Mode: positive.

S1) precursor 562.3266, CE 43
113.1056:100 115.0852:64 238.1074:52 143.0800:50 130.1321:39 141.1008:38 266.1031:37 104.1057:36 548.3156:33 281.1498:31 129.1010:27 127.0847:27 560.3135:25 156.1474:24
Ion formula probably C26H54KNO7P+. This ion alone may not settle the call. It comes off at 306 s.

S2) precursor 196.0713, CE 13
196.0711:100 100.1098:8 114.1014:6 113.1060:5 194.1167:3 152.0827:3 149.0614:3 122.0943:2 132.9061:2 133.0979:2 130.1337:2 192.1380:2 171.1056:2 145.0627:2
Ion formula probably C8H15KNO2+. This ion alone may not settle the call. It comes off at 313 s.

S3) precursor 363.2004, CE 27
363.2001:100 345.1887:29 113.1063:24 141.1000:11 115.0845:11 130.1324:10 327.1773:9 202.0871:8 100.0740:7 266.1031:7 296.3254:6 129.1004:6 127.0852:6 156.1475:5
Mass differences fit H2O to 345.1887. Low-mass fragments fit 156.1475 C8H18N3+, 130.1324 C6H16N3+, 113.1063 C6H13N2+. It comes off at 313 s.

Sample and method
Species: Homo sapiens
Instrument: Agilent 6550 QTOF
Sample: method: HILIC positive mode; clinical group: unexplained infertility; material: follicular fluid; sample source: Follicular fluid; fertility status: UI
Project: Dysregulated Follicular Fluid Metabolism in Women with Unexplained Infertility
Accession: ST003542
